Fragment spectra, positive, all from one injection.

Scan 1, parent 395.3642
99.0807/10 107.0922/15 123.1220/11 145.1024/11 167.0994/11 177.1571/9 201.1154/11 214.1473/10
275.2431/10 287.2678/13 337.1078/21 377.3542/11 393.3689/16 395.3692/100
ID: Tentative composition C29H47+. A better scan would help confirm this. Elutes at 9.1 min.

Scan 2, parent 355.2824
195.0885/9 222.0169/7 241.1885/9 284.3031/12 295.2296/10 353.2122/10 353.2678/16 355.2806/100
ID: Tentative composition C21H39O4+. A better scan would help confirm this. Elutes at 9.1 min.

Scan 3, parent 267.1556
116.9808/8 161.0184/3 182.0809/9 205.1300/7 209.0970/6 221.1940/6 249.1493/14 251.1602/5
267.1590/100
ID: Tentative composition C13H24NaO4+. A better scan would help confirm this. Elutes at 9.1 min.

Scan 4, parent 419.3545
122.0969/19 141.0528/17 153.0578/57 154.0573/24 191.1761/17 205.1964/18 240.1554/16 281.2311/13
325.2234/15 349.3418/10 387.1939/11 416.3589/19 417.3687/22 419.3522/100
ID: Tentative composition C27H47O3+. A better scan would help confirm this. Some main peaks are unassigned, so the spectrum may be mixed. Elutes at 9.1 min.

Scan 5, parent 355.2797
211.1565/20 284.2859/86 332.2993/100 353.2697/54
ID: Tentative composition C21H39O4+. A better scan would help confirm this. Elutes at 9.1 min.

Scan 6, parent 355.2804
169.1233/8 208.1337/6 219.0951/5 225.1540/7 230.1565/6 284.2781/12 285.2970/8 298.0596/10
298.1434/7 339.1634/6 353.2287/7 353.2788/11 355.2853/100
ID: Tentative composition C21H39O4+. A better scan would help confirm this. Elutes at 9.1 min.

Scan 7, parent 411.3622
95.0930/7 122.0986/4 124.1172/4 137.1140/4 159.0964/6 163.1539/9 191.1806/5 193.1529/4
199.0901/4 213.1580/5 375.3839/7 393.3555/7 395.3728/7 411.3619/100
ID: Tentative composition C29H47O+. A better scan would help confirm this. Elutes at 9.1 min.

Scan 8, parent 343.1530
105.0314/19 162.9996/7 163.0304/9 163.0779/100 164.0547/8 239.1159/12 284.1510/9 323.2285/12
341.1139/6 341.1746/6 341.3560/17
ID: Ion formula C20H23O5+; adduct and structure open. A better scan would help confirm this. Some main peaks are unassigned, so the spectrum may be mixed. Elutes at 9.1 min.

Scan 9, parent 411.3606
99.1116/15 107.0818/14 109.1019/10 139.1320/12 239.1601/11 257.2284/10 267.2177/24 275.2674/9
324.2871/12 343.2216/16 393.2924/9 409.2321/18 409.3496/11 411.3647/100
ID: Tentative composition C29H47O+. A better scan would help confirm this. Elutes at 9.2 min.

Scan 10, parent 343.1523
81.8722/14 105.0364/14 163.0428/9 163.0748/100[C10H11O2+] 203.1790/12 209.1352/7 284.1648/10 287.2371/17
298.8701/4 307.1891/6 341.2705/11 341.3164/12
ID: Tentatively Di(propylene glycol) dibenzoate, CC(COCC(C)OC(=O)c1ccccc1)OC(=O)c1ccccc1 (C20H22O5, [M+H]+). A better scan would help confirm this. Elutes at 9.2 min.
Ranked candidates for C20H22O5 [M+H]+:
- Di(propylene glycol) dibenzoate, CC(COCC(C)OC(=O)c1ccccc1)OC(=O)c1ccccc1, p=53%
- 2-(2-benzoyloxypropoxy)propyl benzoate, CC(COC(=O)c1ccccc1)OCC(C)OC(=O)c1ccccc1, p=9%
- 3-(3-benzoyloxypropoxy)propyl benzoate, O=C(OCCCOCCCOC(=O)c1ccccc1)c1ccccc1, p=8%
- 3-(2-benzoyloxypropoxy)propyl benzoate, CC(COCCCOC(=O)c1ccccc1)OC(=O)c1ccccc1, p=4%
- something else, p=26%

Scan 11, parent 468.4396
121.0687/6 152.1458/5 170.1553/81[C10H20NO+] 171.1195/5 171.1562/8 198.0864/5 198.1470/100[C11H20NO2+] 199.1511/16
207.1527/5 209.2044/6 221.1489/6 305.2872/6 413.3888/5 468.4434/78[C29H58NO3+ (precursor)]
ID: Tentative composition C29H58NO3+. Elutes at 9.2 min.

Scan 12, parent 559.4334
109.0841/14 211.1138/14[C15H15O+] 227.1485/12 227.1966/36 263.1534/13 275.1634/97[C17H23O3+] 276.1715/22 283.2395/15[C21H31+]
385.3405/11 412.3659/22 501.2527/13 544.3597/12 556.2463/13 559.4315/100[C35H59O5+ (precursor)]
ID: Tentative composition C35H59O5+. A better scan would help confirm this. Elutes at 9.2 min.

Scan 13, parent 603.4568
257.1835/7 261.1126/7 317.1693/27[C17H26NaO4+] 318.1816/13 319.1410/13 319.1861/100[C17H28NaO4+] 320.1850/22 321.1283/6
337.0930/13 365.0818/9 365.1347/10 443.4055/7[C27H55O4+] 601.3710/9 601.4312/36
ID: Tentative composition C35H64NaO6+. This ion alone may not settle the call. Elutes at 9.2 min.

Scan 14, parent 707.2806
151.1164/7 175.1336/12[C9H19O3+] 207.1289/8 233.1140/7[C12H18NaO3+] 255.2376/10 283.2622/10 284.2661/8 365.0433/8
365.1335/100 366.1461/24 367.1409/15[C18H23O8+] 575.4989/8 705.4493/10 705.5127/9
ID: Tentatively Di(propylene glycol) dibenzoate, CC(COCC(C)OC(=O)c1ccccc1)OC(=O)c1ccccc1 (C20H22O5, [2M+Na]+). Likely class: Benzene and substituted derivatives. This ion alone may not settle the call. Elutes at 9.3 min.

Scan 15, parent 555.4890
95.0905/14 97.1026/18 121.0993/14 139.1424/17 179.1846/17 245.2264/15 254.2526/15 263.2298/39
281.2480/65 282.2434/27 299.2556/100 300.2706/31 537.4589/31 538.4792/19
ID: Fragments with one fitting formula: 97.1026 C7H13+. Elutes at 9.4 min.

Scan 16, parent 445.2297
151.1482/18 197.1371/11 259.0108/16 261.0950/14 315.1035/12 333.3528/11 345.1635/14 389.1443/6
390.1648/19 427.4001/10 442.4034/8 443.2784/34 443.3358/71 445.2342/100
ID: Tentative composition C20H39NaO7P+. A better scan would help confirm this. Elutes at 9.5 min.

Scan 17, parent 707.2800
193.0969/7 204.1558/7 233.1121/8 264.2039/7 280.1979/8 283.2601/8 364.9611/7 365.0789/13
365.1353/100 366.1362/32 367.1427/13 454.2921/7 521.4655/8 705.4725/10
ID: Tentatively Di(propylene glycol) dibenzoate, CC(COCC(C)OC(=O)c1ccccc1)OC(=O)c1ccccc1 (C20H22O5, [2M+Na]+). This ion alone may not settle the call. Elutes at 9.6 min.

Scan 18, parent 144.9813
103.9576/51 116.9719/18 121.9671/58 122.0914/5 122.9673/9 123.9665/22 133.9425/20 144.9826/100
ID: Likely inorganic or metal-containing ion. Elutes at 9.6 min.

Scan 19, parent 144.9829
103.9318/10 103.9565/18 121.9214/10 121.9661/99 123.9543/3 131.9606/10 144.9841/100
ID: Tentative composition C5H2N2NaS+. A better scan would help confirm this. Some main peaks are unassigned, so the spectrum may be mixed. Elutes at 9.6 min.

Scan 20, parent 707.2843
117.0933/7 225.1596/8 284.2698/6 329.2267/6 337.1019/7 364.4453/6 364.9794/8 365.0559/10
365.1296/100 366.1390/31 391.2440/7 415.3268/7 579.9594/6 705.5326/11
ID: [2M+Na]+ of C20H22O5; a weak lead is Di(propylene glycol) dibenzoate, CC(COCC(C)OC(=O)c1ccccc1)OC(=O)c1ccccc1 or something close to it. This ion alone may not settle the call. Elutes at 9.7 min.

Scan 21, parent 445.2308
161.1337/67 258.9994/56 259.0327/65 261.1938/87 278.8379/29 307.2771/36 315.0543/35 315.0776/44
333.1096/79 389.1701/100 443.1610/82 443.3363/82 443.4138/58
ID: Tentative composition C20H39NaO7P+. A better scan would help confirm this. Elutes at 9.7 min.

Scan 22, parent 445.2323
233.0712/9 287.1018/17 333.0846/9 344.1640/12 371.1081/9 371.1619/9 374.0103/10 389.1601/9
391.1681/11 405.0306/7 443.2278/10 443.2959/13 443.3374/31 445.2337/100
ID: Tentative composition C20H39NaO7P+. A better scan would help confirm this. Elutes at 9.8 min.

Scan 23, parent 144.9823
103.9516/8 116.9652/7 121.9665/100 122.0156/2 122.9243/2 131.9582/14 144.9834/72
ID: Tentative composition C5H2N2NaS+. A better scan would help confirm this. Some main peaks are unassigned, so the spectrum may be mixed. Elutes at 9.9 min.

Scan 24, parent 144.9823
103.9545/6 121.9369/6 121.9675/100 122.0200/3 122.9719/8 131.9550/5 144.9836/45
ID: Tentative composition C5H2N2NaS+. A better scan would help confirm this. Some main peaks are unassigned, so the spectrum may be mixed. Elutes at 9.9 min.

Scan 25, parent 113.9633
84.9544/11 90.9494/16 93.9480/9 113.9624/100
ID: Likely inorganic or metal-containing ion. A better scan would help confirm this. Elutes at 10.0 min.

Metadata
Sample origin: Homo sapiens
Instrument: maXis
Extract: 80% methanol
Clinical group: deceased
Treatment: decomposition of donor body outdoors
Method: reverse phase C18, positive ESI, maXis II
Material: skin swab
Title: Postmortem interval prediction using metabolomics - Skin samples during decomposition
